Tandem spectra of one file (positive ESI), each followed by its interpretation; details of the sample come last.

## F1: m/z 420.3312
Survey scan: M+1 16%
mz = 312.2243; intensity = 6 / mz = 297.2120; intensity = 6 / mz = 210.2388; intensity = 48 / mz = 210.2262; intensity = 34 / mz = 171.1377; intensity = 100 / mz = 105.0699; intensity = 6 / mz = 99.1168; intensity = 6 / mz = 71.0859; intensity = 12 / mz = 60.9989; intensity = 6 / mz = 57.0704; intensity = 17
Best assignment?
Best ion formula, uncertain: C22H46NO6+. RT 19.3 min. CE 30.
Fragment ions: 57.0704: C4H9+; 71.0859: C5H11+; 99.1168: C7H15+; 105.0699: C8H9+; 171.1377: C10H19O2+
Possible structures for C22H42O6 [M+NH4]+ (probability): 14% Triethylene glycol bis(2-ethylhexanoate), CCCCC(CC)C(=O)OCCOCCOCCOC(=O)C(CC)CCCC; 3% Span 40, CCCCCCCCCCCCCCCC(=O)OCC(O)C1OCC(O)C1O; 83% other

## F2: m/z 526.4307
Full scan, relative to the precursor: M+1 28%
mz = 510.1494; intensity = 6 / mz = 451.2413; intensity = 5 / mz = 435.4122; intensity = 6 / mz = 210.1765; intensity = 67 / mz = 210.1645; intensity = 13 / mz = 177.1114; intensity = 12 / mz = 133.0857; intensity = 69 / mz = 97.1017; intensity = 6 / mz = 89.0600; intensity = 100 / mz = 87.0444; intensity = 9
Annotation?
C27H60NO8+; most likely C27H56O8 as [M+NH4]+. No structure assigned. A better scan would help confirm this. RT 19.4 min. CE 30.
Fragment ions: 87.0444: C4H7O2+; 97.1017: C7H13+
Possible structures for C27H56O8 [M+NH4]+ (probability): 12% CCCCCCCCCCCCCOCCOCCOCCOCCOCCOCCOCCO; 88% other

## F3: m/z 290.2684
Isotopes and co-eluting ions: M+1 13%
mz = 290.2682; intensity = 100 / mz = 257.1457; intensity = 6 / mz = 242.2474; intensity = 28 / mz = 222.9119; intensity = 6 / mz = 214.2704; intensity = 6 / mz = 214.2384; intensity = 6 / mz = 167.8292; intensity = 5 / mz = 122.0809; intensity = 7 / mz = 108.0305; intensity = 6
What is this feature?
Best ion formula, uncertain: C16H36NO3+. RT 19.3 min. CE 30.

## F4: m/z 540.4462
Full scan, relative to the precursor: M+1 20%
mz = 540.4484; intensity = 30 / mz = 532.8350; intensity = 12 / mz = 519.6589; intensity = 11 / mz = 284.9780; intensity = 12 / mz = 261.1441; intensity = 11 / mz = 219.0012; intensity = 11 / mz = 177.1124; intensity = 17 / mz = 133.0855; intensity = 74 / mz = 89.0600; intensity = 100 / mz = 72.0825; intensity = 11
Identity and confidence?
Best ion formula, uncertain: C28H62NO8+. The call may need more than this one scan. RT 19.4 min. CE 30.
Possible structures for C28H58O8 [M+NH4]+ (probability): 16% Poly THF n7, OCCCCOCCCCOCCCCOCCCCOCCCCOCCCCOCCCCO; 84% other

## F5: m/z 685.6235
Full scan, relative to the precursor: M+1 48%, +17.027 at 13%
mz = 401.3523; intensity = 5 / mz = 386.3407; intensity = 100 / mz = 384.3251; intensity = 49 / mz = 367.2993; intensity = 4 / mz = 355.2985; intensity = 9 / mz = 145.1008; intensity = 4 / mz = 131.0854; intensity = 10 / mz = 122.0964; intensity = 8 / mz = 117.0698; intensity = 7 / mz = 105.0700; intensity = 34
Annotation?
Best ion formula, uncertain: C44H81N2O3+. RT 20.0 min. CE 30.

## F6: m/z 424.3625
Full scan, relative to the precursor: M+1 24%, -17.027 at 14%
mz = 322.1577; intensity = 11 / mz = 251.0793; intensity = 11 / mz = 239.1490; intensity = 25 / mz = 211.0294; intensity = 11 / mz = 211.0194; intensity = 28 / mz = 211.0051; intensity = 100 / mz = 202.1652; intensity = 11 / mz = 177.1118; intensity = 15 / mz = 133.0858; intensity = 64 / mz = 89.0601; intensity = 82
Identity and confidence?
Best ion formula, uncertain: C22H50NO6+. RT 19.4 min. CE 30.
Fragment ions: 239.1490: C10H23O6+ (C12H27N lost)

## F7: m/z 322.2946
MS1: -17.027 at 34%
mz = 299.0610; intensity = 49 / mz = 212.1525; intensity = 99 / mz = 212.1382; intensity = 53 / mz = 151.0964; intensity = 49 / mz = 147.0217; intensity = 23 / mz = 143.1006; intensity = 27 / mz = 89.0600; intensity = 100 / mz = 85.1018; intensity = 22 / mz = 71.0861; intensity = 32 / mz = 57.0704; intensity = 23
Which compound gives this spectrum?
C17H40NO4+; most likely C17H36O4 as [M+NH4]+. No structure assigned. RT 19.9 min. CE 30.

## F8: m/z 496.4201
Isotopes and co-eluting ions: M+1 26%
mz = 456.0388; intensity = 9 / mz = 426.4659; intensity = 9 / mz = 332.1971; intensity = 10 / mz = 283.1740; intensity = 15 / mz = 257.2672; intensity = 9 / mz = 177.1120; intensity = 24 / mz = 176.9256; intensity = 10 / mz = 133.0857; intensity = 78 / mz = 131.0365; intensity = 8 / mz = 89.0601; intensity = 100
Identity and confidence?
Best ion formula, uncertain: C26H58NO7+. The call may need more than this one scan. RT 19.4 min. CE 30.
Possible structures for C26H54O7 [M+NH4]+ (probability): 27% 3,6,9,12,15,18-Hexaoxadotriacontan-1-ol, CCCCCCCCCCCCCCOCCOCCOCCOCCOCCOCCO; 73% other

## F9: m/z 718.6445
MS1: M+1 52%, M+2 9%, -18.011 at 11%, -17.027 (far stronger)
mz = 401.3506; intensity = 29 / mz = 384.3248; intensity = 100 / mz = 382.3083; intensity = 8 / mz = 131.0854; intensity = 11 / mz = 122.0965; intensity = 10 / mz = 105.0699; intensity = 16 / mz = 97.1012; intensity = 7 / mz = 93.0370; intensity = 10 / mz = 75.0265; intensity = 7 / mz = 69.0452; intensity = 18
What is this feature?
Small ions: 131.0854 C10H11+, 122.0965 C8H12N+, 105.0699 C8H9+, 97.1012 C7H13+, 69.0452 C3H5N2+. Tentative formulas, best first: C44H84N3O4+ (score 0.48, explains 69%). RT 19.4 min. CE 30.

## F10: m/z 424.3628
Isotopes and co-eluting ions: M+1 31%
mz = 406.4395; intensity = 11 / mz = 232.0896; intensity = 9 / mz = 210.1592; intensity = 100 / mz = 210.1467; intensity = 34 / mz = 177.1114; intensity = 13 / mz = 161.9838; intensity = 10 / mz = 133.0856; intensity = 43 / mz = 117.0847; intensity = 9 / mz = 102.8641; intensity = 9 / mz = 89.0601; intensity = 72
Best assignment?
The ion is C22H50NO6+. A better scan would help confirm this. Some main peaks are unassigned, so the spectrum may be mixed. RT 19.7 min. CE 30.

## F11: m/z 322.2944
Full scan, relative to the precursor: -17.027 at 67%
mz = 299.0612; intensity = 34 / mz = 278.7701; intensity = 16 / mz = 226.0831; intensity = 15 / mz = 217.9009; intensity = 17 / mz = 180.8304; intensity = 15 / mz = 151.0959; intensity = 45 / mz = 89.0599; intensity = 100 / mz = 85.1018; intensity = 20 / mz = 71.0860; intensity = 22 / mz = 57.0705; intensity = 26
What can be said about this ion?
Tentatively 2-[2-(2-undecoxyethoxy)ethoxy]ethanol, CCCCCCCCCCCOCCOCCOCCO or a related isomer (C17H36O4, [M+NH4]+). Likely class: Organooxygen compounds. RT 19.5 min. CE 30.
Fragment ions: 57.0705: C4H9+; 71.0860: C5H11+; 85.1018: C6H13+; 151.0959: C6H15O4+ (C11H25N lost)
Possible structures for C17H36O4 [M+NH4]+ (probability): 40% 2-[2-(2-undecoxyethoxy)ethoxy]ethanol, CCCCCCCCCCCOCCOCCOCCO; 60% other

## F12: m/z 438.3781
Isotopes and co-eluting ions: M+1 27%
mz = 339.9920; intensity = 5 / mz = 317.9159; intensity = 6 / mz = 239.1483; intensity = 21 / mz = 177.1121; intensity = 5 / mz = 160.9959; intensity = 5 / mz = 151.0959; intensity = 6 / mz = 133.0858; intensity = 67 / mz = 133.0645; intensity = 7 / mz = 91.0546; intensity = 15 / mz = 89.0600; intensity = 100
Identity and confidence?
C23H52NO6+; most likely C23H48O6 as [M+NH4]+. No structure assigned. Likely class: Organooxygen compounds. RT 19.7 min. CE 30.
Fragment ions: 91.0546: C7H7+; 133.0645: C9H9O+; 151.0959: C6H15O4+; 239.1483: C10H23O6+ (C13H29N lost)
Possible structures for C23H48O6 [M+NH4]+ (probability): 13% 2-[2-[2-[2-(2-tridecoxyethoxy)ethoxy]ethoxy]ethoxy]ethanol, CCCCCCCCCCCCCOCCOCCOCCOCCOCCO; 8% CCCCCCCCCCCC(C)OCCOCCOCCOCCOCCO (in silico); 3% CCCCCCCC(CCCCC)OCCOCCOCCOCCOCCO; 76% other

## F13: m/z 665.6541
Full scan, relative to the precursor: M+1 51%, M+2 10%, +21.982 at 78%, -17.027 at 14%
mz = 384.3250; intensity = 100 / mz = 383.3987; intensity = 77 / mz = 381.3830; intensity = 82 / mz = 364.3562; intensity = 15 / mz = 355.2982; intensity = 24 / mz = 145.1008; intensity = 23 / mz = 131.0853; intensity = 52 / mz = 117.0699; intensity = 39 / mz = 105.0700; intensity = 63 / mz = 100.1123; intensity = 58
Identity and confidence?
C42H85N2O3+; most likely C42H84N2O3 as [M+H]+. No structure assigned. RT 19.9 min. CE 30.

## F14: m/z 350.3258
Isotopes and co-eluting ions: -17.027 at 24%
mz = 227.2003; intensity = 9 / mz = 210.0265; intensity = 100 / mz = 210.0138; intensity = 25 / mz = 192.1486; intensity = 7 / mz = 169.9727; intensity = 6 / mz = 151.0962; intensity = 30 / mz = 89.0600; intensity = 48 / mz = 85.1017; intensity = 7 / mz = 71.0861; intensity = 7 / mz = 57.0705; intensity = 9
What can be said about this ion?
C19H44NO4+; most likely C19H40O4 as [M+NH4]+. No structure assigned. Some main peaks are unassigned, so the spectrum may be mixed. RT 19.5 min. CE 30.

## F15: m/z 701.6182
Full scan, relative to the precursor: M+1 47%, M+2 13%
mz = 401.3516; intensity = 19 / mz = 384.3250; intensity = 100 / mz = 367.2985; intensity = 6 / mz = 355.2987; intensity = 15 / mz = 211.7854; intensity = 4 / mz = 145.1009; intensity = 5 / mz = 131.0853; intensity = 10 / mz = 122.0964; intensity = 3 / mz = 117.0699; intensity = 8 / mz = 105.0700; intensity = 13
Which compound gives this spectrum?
Best ion formula, uncertain: C44H81N2O4+. Likely class: Fatty Acyls. RT 19.6 min. CE 30.
Fragment ions: 105.0700: C8H9+; 117.0699: C9H9+; 131.0853: C10H11+; 145.1009: C11H13+
Possible structures for C44H80N2O4 [M+H]+ (probability): 51% CCCCCCC(O)CCCCCCCCCCC(=O)NCc1cccc(CNC(=O)CCCCCCCCCCC(O)CCCCCC)c1; 49% other

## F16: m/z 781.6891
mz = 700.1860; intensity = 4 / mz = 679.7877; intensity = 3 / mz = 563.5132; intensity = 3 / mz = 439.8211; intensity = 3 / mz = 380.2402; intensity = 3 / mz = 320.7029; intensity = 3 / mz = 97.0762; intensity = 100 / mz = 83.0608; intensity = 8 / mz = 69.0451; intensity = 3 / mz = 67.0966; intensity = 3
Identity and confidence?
Small ions: 97.0762 C5H9N2+, 83.0608 C4H7N2+. RT 19.9 min. CE 30.

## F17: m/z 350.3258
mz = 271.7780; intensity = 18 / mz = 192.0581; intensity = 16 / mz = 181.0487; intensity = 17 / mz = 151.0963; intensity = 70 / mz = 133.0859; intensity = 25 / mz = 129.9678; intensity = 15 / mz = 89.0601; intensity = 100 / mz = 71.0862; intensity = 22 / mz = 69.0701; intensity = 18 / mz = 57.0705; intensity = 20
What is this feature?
Tentatively 2-[2-(2-tridecoxyethoxy)ethoxy]ethanol, CCCCCCCCCCCCCOCCOCCOCCO or a related isomer (C19H40O4, [M+NH4]+). Likely class: Organooxygen compounds. RT 20.0 min. CE 30.
Fragment ions: 57.0705: C4H9+; 69.0701: C5H9+; 71.0862: C5H11+; 151.0963: C6H15O4+ (C13H29N lost)
Possible structures for C19H40O4 [M+NH4]+ (probability): 33% 2-[2-(2-tridecoxyethoxy)ethoxy]ethanol, CCCCCCCCCCCCCOCCOCCOCCO; 7% 2-[2-[2-(11-methyldodecoxy)ethoxy]ethoxy]ethanol, CC(C)CCCCCCCCCCOCCOCCOCCO; 60% other

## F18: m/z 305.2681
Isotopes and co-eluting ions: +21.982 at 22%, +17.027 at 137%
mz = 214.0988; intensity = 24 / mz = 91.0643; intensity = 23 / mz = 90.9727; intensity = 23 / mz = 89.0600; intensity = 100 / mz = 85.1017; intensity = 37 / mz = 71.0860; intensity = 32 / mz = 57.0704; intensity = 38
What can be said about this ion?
Tentatively 2-[2-(2-undecoxyethoxy)ethoxy]ethanol, CCCCCCCCCCCOCCOCCOCCO or a related isomer (C17H36O4, [M+H]+). Likely class: Organooxygen compounds. RT 19.3 min. CE 30.
Fragment ions: 57.0704: C4H9+; 71.0860: C5H11+; 85.1017: C6H13+
Possible structures for C17H36O4 [M+H]+ (probability): 34% 2-[2-(2-undecoxyethoxy)ethoxy]ethanol, CCCCCCCCCCCOCCOCCOCCO; 66% other

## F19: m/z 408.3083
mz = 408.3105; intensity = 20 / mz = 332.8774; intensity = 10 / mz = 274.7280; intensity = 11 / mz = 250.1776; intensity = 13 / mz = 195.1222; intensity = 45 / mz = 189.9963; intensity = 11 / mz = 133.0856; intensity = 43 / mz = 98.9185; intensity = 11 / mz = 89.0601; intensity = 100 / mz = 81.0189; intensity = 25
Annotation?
Small ions: 133.0856 C6H13O3+, 89.0601 C4H9O2+. The spectrum may be mixed. RT 20.0 min. CE 30.

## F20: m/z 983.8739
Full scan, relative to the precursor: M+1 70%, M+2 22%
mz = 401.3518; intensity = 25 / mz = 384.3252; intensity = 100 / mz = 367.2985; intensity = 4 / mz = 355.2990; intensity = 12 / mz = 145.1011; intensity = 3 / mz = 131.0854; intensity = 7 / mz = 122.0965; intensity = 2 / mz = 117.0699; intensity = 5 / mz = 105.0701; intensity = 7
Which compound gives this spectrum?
Small ions: 131.0854 C10H11+, 105.0701 C8H9+. RT 20.0 min. CE 30.

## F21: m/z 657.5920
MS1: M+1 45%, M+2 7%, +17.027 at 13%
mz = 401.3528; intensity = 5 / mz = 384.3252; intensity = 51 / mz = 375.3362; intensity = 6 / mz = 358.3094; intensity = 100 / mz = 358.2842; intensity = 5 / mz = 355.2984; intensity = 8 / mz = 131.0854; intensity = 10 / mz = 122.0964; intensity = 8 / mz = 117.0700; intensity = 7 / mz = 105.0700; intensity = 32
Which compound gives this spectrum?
Best ion formula, uncertain: C42H77N2O3+. RT 20.0 min. CE 30.

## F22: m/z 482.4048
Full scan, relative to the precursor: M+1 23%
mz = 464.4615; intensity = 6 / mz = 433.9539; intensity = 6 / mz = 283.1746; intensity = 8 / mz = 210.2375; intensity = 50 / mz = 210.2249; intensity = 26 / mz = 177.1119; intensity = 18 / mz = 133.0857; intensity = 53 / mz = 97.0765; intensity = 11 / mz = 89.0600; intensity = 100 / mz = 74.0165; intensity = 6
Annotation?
C25H56NO7+; most likely C25H52O7 as [M+NH4]+. No structure assigned. Likely class: Organooxygen compounds. A better scan would help confirm this. RT 19.7 min. CE 30.
Fragment ions: 283.1746: C12H27O7+ (C13H29N lost)
Possible structures for C25H52O7 [M+NH4]+ (probability): 30% CCCCCCCCCCCCCOCCOCCOCCOCCOCCOCCO; 9% CC(C)CCCCCCCCCCOCCOCCOCCOCCOCCOCCO; 61% other

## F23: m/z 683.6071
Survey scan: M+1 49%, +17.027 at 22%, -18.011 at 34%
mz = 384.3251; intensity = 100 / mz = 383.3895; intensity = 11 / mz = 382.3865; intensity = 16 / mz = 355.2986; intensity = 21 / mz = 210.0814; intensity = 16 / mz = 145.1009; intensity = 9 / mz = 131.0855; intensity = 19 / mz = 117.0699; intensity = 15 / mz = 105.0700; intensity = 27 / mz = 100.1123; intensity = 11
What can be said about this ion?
Small ions: 145.1009 C11H13+, 131.0855 C10H11+, 117.0699 C9H9+, 105.0700 C8H9+, 100.1123 C6H14N+. RT 20.0 min. CE 30.

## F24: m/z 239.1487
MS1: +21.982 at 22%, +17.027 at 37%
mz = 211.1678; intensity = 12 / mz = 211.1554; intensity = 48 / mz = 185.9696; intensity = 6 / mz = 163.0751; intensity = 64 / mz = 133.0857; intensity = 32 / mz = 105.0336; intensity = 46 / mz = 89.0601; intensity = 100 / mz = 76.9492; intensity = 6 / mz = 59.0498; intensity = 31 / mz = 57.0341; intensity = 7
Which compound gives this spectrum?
[M+H]+ of C10H22O6, probably pentaethylene glycol, OCCOCCOCCOCCOCCO. RT 20.0 min. CE 30.
Fragment ions: 57.0341: C3H5O+ (C7H18O5 lost); 59.0498: C3H7O+ (C7H16O5 lost); 89.0601: C4H9O2+ (piece *CCOCCO); 105.0336: C7H5O+ (C3H18O5 lost); 133.0857: C6H13O3+ (piece *CCOCCOCCO)
Possible structures for C10H22O6 [M+H]+ (probability): 74% pentaethylene glycol, OCCOCCOCCOCCOCCO; 26% other

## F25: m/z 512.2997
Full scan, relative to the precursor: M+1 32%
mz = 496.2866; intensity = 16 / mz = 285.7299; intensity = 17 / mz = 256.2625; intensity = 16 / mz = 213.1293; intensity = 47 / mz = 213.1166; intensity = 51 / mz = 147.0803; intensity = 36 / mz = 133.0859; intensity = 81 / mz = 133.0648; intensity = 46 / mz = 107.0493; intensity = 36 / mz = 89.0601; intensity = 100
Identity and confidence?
Small ions: 147.0803 C10H11O+, 133.0859 C6H13O3+, 107.0493 C7H7O+, 89.0601 C4H9O2+. RT 19.4 min. CE 30.

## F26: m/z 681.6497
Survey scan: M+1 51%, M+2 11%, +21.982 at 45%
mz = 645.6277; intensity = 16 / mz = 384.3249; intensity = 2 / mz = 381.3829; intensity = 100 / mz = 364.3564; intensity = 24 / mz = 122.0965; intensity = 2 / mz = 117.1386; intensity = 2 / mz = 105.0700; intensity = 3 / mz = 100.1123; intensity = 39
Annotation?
The ion is C42H85N2O4+. RT 19.6 min. CE 30.

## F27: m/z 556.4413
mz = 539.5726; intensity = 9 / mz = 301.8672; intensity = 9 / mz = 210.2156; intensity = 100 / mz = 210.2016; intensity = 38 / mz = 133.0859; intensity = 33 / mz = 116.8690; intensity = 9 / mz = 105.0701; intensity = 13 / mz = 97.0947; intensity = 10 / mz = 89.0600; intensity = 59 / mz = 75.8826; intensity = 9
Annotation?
Best ion formula, uncertain: C28H62NO9+. The call may need more than this one scan. Some main peaks are unassigned, so the spectrum may be mixed. RT 20.0 min. CE 30.

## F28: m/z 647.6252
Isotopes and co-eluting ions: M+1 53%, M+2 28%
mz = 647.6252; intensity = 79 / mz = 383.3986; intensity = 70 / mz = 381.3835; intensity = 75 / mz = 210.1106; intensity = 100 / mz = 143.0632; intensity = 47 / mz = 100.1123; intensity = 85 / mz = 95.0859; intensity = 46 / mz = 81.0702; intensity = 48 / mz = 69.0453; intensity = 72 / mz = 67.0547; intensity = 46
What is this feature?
Small ions: 100.1123 C6H14N+, 95.0859 C7H11+, 81.0702 C6H9+, 69.0453 C3H5N2+, 67.0547 C5H7+. RT 19.5 min. CE 30.

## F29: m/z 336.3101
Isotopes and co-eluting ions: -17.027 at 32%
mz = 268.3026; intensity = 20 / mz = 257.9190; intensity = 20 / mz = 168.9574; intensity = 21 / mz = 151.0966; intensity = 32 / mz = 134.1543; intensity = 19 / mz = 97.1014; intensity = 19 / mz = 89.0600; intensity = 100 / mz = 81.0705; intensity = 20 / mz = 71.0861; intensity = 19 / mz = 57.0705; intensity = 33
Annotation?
Tentatively Triethylene Glycol Monododecyl Ether, CCCCCCCCCCCCOCCOCCOCCO or a related isomer (C18H38O4, [M+NH4]+). Likely class: Organooxygen compounds. RT 19.5 min. CE 30.
Fragment ions: 57.0705: C4H9+; 71.0861: C5H11+; 81.0705: C6H9+; 97.1014: C7H13+; 151.0966: C6H15O4+ (C12H27N lost)
Possible structures for C18H38O4 [M+NH4]+ (probability): 58% Triethylene Glycol Monododecyl Ether, CCCCCCCCCCCCOCCOCCOCCO; 42% other

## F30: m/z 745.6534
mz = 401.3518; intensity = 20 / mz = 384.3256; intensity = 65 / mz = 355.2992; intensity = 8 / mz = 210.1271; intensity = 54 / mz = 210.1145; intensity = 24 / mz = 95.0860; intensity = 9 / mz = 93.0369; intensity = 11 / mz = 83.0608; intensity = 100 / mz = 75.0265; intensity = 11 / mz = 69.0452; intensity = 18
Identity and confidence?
Small ions: 95.0860 C7H11+, 83.0608 C4H7N2+, 69.0452 C3H5N2+. RT 20.0 min. CE 30.

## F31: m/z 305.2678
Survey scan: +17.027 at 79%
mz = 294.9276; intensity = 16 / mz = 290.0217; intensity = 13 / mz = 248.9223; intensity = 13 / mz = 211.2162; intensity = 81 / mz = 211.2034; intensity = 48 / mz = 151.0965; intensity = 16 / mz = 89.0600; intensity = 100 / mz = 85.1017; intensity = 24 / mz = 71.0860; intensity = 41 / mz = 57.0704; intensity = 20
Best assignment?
C17H37O4+; most likely C17H36O4 as [M+H]+. No structure assigned. RT 19.8 min. CE 30.

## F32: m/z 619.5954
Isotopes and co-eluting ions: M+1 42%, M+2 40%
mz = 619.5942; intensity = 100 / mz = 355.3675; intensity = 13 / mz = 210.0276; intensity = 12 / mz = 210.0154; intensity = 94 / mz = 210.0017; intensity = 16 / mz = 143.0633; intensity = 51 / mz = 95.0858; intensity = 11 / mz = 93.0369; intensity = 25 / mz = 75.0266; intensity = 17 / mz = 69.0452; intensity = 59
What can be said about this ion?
Small ions: 95.0858 C7H11+, 69.0452 C3H5N2+. RT 19.3 min. CE 30.

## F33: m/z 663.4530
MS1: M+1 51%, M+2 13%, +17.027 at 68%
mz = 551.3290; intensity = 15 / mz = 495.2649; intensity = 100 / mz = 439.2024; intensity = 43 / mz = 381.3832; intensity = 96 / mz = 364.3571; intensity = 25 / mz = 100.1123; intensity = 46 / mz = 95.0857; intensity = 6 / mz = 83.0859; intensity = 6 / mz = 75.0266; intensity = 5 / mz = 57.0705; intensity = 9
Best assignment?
C42H64O4P+; most likely C42H63O4P as [M+H]+. No structure assigned. RT 20.0 min. CE 30.

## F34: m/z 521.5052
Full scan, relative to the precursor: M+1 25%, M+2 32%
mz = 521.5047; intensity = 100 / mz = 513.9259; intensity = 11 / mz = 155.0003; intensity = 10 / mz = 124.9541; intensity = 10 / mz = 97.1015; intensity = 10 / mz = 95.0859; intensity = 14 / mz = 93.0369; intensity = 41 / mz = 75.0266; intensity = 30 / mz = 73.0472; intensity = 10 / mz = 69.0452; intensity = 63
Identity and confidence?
Small ions: 97.1015 C7H13+, 95.0859 C7H11+, 69.0452 C3H5N2+. RT 19.5 min. CE 30.

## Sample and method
Instrument: Thermo Q Exactive HF-X Orbitrap
Preparation in this study: Plasma fractionated by FPLC (Superose 6); lipids extracted with MTBE/methanol/water with SPLASH internal standard; reversed-phase C30 LC-MS, Q Exactive HF-X, polarity switching, 200-1400 m/z.
Run type: pooled QC
Method: reversed phase C30, polarity switching
Sample metadata: material: Blood (plasma); chromatography: Reversed phase; Thermo Accucore C30 (150 x 2.1 mm, 2.6 µm); sec fraction: QC Pool
Title: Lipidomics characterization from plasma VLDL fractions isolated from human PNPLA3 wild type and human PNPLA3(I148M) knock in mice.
